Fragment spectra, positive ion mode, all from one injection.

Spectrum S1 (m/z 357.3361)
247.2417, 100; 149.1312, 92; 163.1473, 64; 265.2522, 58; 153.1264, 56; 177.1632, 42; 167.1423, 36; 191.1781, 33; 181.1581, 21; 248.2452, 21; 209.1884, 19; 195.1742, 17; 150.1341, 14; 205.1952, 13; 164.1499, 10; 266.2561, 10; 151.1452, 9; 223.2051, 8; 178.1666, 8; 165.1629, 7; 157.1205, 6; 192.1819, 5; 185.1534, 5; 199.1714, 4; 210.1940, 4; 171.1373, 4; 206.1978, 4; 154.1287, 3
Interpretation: Ion C22H45O3+, likely [M+H]+ of C22H44O3; structure open. Likely class: Fatty Acyls. It comes off at 5.4 min.
Fragment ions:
  m/z 149.1312 C11H17+
  m/z 153.1264 C10H17O+
  m/z 163.1473 C12H19+
  m/z 165.1629 C12H21+
  m/z 167.1423 C11H19O+
  m/z 177.1632 C13H21+
  m/z 181.1581 C12H21O+
  m/z 185.1534 C11H21O2+
  m/z 191.1781 C14H23+
  m/z 195.1742 C13H23O+

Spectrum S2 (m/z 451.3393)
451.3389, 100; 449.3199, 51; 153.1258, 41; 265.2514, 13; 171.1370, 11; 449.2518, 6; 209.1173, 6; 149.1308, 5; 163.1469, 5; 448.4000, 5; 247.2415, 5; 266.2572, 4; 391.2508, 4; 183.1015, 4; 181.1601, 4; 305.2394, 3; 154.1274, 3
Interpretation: Ion formula C25H48NaO5+; adduct and structure open. Another ion of the same compound would help confirm this. It comes off at 5.4 min.

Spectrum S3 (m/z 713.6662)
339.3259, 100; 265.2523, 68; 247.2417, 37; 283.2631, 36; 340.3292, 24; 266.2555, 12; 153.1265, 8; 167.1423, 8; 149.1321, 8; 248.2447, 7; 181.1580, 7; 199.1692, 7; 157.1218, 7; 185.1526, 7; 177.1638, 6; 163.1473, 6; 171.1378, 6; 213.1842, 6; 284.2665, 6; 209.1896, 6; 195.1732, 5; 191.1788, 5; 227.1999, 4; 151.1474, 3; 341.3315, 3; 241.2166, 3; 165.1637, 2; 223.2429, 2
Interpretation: Ion formula probably C44H89O6+. It comes off at 5.4 min.

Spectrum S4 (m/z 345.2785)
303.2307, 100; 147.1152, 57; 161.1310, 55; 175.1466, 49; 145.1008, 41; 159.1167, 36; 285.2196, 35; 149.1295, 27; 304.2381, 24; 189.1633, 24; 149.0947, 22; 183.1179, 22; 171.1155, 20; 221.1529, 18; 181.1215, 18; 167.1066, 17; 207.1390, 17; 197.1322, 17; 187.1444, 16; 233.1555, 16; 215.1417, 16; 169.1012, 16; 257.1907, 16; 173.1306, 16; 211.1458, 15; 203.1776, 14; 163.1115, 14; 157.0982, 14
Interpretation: Tentatively the lipid FA 20:5 ester of isopropanol (C23H36O2, [M+H]+). It comes off at 5.5 min.
Fragment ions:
  m/z 145.1008 C11H13+
  m/z 149.0947 C10H13O+
  m/z 159.1167 C12H15+
  m/z 161.1310 C12H17+
  m/z 163.1115 C11H15O+
  m/z 167.1066 C10H15O2+
  m/z 169.1012 C13H13+
  m/z 171.1155 C13H15+
  m/z 175.1466 C13H19+
  m/z 181.1215 C11H17O2+
  m/z 189.1633 C14H21+
  m/z 203.1776 C15H23+
  m/z 215.1417 C15H19O+
  m/z 221.1529 C14H21O2+
  m/z 285.2196 C20H29O+
  m/z 303.2307 C20H31O2+
  m/z 304.2381 C20H32O2+•

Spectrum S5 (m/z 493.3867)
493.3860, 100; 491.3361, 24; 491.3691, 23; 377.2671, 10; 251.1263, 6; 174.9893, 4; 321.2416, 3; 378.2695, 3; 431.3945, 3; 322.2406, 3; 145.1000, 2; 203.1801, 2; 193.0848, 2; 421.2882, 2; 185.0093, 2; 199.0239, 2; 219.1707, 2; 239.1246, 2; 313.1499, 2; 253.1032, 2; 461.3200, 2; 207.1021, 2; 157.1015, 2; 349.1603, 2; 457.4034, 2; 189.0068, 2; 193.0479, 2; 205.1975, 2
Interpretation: Ion formula probably C30H53O5+. A better scan would help confirm this. It comes off at 5.5 min.

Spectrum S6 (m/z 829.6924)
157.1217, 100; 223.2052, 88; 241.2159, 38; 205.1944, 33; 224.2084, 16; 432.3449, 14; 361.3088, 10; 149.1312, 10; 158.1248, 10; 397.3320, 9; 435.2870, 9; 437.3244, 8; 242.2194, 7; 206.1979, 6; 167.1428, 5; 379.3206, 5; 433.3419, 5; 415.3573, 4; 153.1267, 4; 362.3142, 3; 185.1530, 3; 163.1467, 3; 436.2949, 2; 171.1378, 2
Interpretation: Low-mass fragments fit 167.1428 C11H19O+, 157.1217 C9H17O2+. No confident formula. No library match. It comes off at 5.6 min.

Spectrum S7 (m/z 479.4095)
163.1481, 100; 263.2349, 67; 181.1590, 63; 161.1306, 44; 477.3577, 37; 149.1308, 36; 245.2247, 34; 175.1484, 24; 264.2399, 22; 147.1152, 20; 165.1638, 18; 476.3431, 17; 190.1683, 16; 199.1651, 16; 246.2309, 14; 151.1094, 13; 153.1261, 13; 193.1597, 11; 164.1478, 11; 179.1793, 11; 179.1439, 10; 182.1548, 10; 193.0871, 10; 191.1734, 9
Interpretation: Ion C30H55O4+, likely [M+H]+ of C30H54O4; structure open. A better scan would help confirm this. It comes off at 5.6 min.
Possible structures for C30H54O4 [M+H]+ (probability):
  7% 3-hydroxy lauric acid-C18:2, CCCCCC=CCC=CCCCCCCCC(=O)OC(CCCCCCCCC)CC(=O)O
  3% 7-[(9Z,12Z)-octadeca-9,12-dienoyl]oxydodecanoic acid, CCCCCC=CCC=CCCCCCCCC(=O)OC(CCCCC)CCCCCC(=O)O
  90% not listed
Fragment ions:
  m/z 153.1261 C10H17O+
  m/z 163.1481 C12H19+
  m/z 165.1638 C12H21+
  m/z 175.1484 C13H19+
  m/z 179.1793 C13H23+
  m/z 181.1590 C12H21O+
  m/z 245.2247 C18H29+
  m/z 263.2349 C18H31O+

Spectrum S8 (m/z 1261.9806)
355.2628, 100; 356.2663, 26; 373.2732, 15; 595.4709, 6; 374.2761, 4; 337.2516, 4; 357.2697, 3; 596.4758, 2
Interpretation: [2M+H]+ of C39H66O6; probably CCCCC=CCCCCCCCCC(=O)OC1CCC2(C)C(C1)CC(O)C1C2CC(O)C2(C)C(C(C)CCC(=O)O)CCC12 or a near isomer. Another ion of the same compound would help confirm this. It comes off at 5.7 min.
Fragment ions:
  m/z 355.2628 C24H35O2+
  m/z 373.2732 C24H37O3+

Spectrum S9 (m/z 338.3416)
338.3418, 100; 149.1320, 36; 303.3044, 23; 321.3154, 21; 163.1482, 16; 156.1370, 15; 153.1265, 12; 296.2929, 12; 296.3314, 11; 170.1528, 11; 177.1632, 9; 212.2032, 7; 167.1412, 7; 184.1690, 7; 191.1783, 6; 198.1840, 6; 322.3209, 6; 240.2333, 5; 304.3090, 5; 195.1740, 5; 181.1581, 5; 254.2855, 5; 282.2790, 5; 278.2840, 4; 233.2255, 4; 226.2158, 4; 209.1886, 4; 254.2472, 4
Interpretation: Tentatively the lipid FA 22:1 amide (C22H43NO, [M+H]+). It comes off at 5.7 min.
Fragment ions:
  m/z 149.1320 C11H17+
  m/z 153.1265 C10H17O+
  m/z 156.1370 C9H18NO+
  m/z 163.1482 C12H19+
  m/z 170.1528 C10H20NO+
  m/z 177.1632 C13H21+
  m/z 181.1581 C12H21O+
  m/z 184.1690 C11H22NO+
  m/z 195.1740 C13H23O+
  m/z 198.1840 C12H24NO+
  m/z 209.1886 C14H25O+
  m/z 226.2158 C14H28NO+
  m/z 254.2472 C16H32NO+
  m/z 278.2840 C19H36N+
  m/z 282.2790 C18H36NO+
  m/z 296.2929 C19H38NO+
  m/z 303.3044 C22H39+
  m/z 338.3418 C22H44NO+ (precursor)

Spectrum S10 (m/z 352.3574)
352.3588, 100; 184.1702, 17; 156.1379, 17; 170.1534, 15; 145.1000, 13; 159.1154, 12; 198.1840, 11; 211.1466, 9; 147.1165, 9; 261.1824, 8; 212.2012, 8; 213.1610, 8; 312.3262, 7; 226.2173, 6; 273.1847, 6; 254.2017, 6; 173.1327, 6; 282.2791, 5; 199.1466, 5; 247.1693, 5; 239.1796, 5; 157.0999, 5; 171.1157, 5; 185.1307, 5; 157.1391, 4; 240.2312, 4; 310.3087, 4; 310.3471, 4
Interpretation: Neutral losses: C3H6 to 310.3087. Low-mass fragments fit 170.1534 C10H20NO+, 156.1379 C9H18NO+, 147.1165 C11H15+. No confident formula. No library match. It comes off at 5.7 min.

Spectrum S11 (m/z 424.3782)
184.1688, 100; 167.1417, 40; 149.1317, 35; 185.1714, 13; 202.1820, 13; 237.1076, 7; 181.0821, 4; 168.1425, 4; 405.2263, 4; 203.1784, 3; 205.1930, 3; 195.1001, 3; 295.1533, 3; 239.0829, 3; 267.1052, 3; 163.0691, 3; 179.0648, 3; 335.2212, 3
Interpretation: Ion formula probably C26H50NO3+. Another ion of the same compound would help confirm this. It comes off at 5.8 min.
Fragment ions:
  m/z 149.1317 C11H17+
  m/z 167.1417 C11H19O+
  m/z 184.1688 C11H22NO+

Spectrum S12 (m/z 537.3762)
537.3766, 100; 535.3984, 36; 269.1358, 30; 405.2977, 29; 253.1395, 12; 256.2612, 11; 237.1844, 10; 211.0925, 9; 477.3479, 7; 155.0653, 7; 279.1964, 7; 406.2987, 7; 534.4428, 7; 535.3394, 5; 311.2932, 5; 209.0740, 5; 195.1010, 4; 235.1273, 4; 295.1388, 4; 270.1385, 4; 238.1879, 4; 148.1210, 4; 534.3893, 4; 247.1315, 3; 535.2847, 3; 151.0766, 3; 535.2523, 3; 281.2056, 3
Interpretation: Ion formula probably C29H54NaO7+. It comes off at 5.8 min.

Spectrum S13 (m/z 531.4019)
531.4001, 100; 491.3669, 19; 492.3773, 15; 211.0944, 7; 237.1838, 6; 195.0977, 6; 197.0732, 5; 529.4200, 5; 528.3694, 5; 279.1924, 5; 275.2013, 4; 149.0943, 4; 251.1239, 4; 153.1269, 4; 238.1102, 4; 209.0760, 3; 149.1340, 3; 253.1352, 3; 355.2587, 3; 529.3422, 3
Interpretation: Ion formula probably C31H56NaO5+. Another ion of the same compound would help confirm this. It comes off at 5.8 min.

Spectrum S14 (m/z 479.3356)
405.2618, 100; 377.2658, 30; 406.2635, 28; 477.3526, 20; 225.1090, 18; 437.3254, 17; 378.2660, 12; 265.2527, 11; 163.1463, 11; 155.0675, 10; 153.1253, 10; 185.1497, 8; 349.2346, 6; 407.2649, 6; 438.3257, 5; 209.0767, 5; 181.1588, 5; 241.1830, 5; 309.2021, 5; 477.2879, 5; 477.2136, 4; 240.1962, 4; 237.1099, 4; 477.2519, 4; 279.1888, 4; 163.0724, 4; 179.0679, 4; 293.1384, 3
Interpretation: Ion formula probably C26H48NaO6+. A better scan would help confirm this. It comes off at 5.9 min.

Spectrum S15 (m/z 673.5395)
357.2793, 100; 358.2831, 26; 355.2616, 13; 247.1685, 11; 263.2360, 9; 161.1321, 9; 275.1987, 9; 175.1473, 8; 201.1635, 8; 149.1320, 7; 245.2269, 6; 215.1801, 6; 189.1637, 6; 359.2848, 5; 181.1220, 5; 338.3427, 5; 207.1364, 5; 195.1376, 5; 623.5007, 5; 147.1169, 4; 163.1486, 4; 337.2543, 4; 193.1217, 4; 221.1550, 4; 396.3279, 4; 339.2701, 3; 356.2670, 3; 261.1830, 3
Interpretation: Ion formula C42H73O6+; adduct and structure open. It comes off at 5.9 min.

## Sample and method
MS platform: maXis
Method: LC-MS/MS, maXis Q-ToF, positive mode
Run type: standard
Material: synthetic acyl ester mixture with fatty acid C15:1
Project: Synthetic mixtures of acyl esters
